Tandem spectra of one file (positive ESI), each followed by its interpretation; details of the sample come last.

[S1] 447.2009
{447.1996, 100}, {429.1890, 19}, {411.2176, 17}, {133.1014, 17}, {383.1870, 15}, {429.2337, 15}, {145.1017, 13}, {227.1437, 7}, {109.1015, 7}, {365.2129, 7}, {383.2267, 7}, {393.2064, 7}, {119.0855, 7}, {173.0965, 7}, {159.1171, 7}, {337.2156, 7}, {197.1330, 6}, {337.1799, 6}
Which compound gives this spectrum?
By mass alone: 159.1171 C12H15+, 133.1014 C10H13+, 119.0855 C9H11+, 109.1015 C8H13+. Retention 435 s.

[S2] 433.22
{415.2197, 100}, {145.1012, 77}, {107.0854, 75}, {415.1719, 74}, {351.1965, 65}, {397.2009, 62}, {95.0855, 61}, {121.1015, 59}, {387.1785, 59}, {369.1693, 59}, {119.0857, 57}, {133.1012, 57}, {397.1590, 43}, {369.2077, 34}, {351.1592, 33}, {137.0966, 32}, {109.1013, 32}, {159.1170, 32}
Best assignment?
By mass alone: 159.1170 C12H15+, 137.0966 C9H13O+, 133.1012 C10H13+, 121.1015 C9H13+, 119.0857 C9H11+, 109.1013 C8H13+, 107.0854 C8H11+, 95.0855 C7H11+. Retention 436 s.

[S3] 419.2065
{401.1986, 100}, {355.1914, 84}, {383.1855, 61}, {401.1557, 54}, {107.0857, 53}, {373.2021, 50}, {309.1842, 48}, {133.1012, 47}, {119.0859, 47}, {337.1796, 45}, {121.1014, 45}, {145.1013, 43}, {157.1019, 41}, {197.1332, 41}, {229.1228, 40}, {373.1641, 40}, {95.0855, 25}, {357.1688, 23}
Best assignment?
Reads as calcium adduct ion (CaC17H36N4O3Cl+). Confidence 0.52. Retention 437 s.

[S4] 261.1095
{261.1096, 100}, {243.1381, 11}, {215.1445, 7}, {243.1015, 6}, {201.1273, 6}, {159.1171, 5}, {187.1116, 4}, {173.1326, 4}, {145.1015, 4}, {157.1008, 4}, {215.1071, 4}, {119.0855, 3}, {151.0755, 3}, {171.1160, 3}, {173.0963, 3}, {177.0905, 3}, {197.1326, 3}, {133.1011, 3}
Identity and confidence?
By mass alone: 159.1171 C12H15+, 133.1011 C10H13+, 119.0855 C9H11+. Retention 437 s.

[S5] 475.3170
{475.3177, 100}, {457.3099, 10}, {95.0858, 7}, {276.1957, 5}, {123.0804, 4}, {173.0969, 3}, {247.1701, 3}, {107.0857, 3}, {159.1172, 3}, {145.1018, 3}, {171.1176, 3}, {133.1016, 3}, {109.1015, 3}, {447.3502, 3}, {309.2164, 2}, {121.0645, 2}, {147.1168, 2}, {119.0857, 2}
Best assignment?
By mass alone: 171.1176 C13H15+, 159.1172 C12H15+, 147.1168 C11H15+, 133.1016 C10H13+, 123.0804 C8H11O+, 119.0857 C9H11+, 109.1015 C8H13+, 107.0857 C8H11+, 95.0858 C7H11+. Retention 439 s.

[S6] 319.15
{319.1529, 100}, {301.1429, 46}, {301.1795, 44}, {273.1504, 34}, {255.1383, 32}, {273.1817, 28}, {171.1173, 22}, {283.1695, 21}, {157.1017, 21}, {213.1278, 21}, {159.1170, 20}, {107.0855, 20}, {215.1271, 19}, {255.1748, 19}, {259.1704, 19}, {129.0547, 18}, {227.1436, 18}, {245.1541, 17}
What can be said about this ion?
By mass alone: 159.1170 C12H15+, 129.0547 C6H9O3+, 107.0855 C8H11+. Retention 441 s.

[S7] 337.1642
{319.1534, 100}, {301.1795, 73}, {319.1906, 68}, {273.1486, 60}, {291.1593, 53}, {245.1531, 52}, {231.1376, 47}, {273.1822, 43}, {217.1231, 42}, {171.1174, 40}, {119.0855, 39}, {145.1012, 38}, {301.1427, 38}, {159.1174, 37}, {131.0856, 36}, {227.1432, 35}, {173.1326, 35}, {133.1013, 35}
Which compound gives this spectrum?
By mass alone: 173.1326 C13H17+, 171.1174 C13H15+, 159.1174 C12H15+, 133.1013 C10H13+, 131.0856 C10H11+, 119.0855 C9H11+. Retention 448 s.

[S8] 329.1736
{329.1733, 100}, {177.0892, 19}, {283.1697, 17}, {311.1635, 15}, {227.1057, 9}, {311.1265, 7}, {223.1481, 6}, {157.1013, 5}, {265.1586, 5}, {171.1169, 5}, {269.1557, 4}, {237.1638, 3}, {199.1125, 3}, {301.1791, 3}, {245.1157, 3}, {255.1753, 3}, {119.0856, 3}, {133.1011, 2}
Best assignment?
By mass alone: 171.1169 C13H15+, 133.1011 C10H13+, 119.0856 C9H11+. Retention 448 s.

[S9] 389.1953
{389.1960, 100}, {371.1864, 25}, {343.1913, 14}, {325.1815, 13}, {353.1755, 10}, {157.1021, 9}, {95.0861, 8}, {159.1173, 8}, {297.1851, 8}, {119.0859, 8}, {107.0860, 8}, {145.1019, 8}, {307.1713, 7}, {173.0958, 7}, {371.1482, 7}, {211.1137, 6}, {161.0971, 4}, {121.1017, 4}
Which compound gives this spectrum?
By mass alone: 159.1173 C12H15+, 121.1017 C9H13+, 119.0859 C9H11+, 107.0860 C8H11+, 95.0861 C7H11+. Retention 448 s.

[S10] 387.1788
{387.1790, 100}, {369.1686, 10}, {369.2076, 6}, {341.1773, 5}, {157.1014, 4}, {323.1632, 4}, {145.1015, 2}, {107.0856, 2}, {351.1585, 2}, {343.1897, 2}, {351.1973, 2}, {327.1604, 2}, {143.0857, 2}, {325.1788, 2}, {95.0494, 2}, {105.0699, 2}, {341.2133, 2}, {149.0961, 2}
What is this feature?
By mass alone: 149.0961 C10H13O+, 143.0857 C11H11+, 107.0856 C8H11+, 105.0699 C8H9+, 95.0494 C6H7O+. Retention 450 s.

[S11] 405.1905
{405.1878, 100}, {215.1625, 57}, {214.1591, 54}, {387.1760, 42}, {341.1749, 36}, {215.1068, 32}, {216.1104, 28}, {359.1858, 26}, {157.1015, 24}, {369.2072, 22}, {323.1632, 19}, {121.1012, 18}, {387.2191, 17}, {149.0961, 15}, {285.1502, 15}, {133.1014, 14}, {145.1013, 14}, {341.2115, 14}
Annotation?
By mass alone: 149.0961 C10H13O+, 133.1014 C10H13+, 121.1012 C9H13+. Retention 450 s.

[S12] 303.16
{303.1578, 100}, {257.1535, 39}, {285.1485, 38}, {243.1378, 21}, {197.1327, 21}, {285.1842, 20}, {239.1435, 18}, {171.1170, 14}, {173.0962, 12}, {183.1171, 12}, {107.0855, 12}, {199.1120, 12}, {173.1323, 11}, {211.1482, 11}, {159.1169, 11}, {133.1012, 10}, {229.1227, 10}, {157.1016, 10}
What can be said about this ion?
By mass alone: 173.1323 C13H17+, 171.1170 C13H15+, 159.1169 C12H15+, 133.1012 C10H13+, 107.0855 C8H11+. Retention 451 s.

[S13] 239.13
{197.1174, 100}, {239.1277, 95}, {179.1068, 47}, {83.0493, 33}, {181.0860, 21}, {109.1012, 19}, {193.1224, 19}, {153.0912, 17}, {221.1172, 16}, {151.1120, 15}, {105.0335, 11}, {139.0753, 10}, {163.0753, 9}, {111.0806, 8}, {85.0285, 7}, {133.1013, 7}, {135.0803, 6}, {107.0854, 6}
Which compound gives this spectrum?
By mass alone: 133.1013 C10H13+, 109.1012 C8H13+, 107.0854 C8H11+. Retention 452 s.

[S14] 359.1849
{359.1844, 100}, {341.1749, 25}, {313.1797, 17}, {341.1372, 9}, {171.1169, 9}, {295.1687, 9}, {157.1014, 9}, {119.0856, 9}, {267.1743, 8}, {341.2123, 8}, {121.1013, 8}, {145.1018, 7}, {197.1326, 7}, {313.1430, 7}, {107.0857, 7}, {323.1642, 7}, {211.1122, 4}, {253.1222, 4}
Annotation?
By mass alone: 171.1169 C13H15+, 121.1013 C9H13+, 119.0856 C9H11+, 107.0857 C8H11+. Retention 453 s.

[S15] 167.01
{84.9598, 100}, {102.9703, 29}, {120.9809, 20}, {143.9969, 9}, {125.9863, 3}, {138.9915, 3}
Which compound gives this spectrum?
Reads as calcium adduct ion (CaC3H8N2O2Na+). Confidence 0.86. Retention 456 s.

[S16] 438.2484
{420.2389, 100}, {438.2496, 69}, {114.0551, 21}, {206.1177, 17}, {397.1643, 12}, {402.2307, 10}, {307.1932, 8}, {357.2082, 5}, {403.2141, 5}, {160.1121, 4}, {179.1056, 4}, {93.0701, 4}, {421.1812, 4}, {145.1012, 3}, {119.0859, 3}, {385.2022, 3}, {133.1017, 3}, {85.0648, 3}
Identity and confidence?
By mass alone: 114.0551 C5H8NO2+. Retention 456 s.

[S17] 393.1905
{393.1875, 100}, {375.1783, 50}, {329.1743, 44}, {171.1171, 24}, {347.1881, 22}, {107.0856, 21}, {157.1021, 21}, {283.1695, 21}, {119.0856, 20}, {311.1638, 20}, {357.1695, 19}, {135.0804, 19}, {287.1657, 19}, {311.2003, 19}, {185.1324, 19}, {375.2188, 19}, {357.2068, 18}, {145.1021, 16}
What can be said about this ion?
By mass alone: 171.1171 C13H15+, 119.0856 C9H11+, 107.0856 C8H11+. Retention 457 s.

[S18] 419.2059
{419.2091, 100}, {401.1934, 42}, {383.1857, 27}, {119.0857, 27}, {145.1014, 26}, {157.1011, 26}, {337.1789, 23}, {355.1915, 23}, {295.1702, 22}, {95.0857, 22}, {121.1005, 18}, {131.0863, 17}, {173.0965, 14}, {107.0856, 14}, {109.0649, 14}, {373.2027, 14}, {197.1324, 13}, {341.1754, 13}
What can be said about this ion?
By mass alone: 131.0863 C10H11+, 119.0857 C9H11+, 109.0649 C7H9O+, 107.0856 C8H11+, 95.0857 C7H11+. Retention 459 s.

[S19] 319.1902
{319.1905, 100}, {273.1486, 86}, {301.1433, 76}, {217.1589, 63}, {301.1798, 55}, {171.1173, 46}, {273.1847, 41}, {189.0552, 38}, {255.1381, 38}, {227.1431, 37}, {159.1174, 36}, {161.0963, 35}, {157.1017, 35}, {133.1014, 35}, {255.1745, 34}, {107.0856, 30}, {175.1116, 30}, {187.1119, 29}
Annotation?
By mass alone: 171.1173 C13H15+, 159.1174 C12H15+, 133.1014 C10H13+, 107.0856 C8H11+. Retention 468 s.

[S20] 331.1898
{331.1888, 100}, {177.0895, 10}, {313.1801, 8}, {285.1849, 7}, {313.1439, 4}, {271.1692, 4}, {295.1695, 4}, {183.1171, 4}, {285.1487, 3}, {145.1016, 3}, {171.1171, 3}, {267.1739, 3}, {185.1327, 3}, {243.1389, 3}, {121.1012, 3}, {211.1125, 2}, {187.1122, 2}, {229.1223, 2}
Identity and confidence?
By mass alone: 171.1171 C13H15+, 121.1012 C9H13+. Retention 469 s.

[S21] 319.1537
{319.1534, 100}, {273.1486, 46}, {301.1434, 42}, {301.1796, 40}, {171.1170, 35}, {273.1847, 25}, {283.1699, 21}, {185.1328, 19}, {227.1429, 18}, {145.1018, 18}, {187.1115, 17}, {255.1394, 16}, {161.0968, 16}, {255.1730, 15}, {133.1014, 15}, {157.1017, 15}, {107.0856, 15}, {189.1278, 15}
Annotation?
By mass alone: 171.1170 C13H15+, 133.1014 C10H13+, 107.0856 C8H11+. Retention 469 s.

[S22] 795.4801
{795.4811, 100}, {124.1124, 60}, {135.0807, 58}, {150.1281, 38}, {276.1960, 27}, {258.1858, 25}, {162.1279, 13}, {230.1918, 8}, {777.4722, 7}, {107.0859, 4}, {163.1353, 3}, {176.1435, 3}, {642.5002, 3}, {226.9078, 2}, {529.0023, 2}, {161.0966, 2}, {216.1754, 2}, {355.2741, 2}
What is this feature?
By mass alone: 162.1279 C11H16N+, 150.1281 C10H16N+, 135.0807 C9H11O+, 124.1124 C8H14N+, 107.0859 C8H11+. Retention 472 s.

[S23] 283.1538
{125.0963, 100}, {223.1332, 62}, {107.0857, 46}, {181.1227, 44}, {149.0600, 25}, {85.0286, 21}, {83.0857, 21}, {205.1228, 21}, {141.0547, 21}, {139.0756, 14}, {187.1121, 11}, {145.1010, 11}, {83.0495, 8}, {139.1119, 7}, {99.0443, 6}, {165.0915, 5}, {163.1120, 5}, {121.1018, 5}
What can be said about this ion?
By mass alone: 165.0915 C10H13O2+, 141.0547 C7H9O3+, 139.1119 C9H15O+, 125.0963 C8H13O+, 107.0857 C8H11+, 99.0443 C5H7O2+, 85.0286 C4H5O2+, 83.0857 C6H11+, 83.0495 C5H7O+. Retention 474 s.

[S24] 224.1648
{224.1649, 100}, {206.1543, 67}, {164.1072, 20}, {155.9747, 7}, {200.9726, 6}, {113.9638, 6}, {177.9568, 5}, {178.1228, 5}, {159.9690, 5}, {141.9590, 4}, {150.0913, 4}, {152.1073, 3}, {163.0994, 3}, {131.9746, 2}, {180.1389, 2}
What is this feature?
By mass alone: 164.1072 C10H14NO+, 150.0913 C9H12NO+. Retention 477 s.

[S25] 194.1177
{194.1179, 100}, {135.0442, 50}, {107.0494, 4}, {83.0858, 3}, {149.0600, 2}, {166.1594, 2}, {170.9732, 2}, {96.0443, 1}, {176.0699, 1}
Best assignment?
By mass alone: 107.0494 C7H7O+, 83.0858 C6H11+. Retention 478 s.

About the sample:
Source given for the study: environmental samples
Mass spectrometer: Q Exactive
Preparation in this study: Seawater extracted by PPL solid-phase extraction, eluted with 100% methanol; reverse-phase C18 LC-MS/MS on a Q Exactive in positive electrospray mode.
Material: seawater dissolved organic matter
Extract: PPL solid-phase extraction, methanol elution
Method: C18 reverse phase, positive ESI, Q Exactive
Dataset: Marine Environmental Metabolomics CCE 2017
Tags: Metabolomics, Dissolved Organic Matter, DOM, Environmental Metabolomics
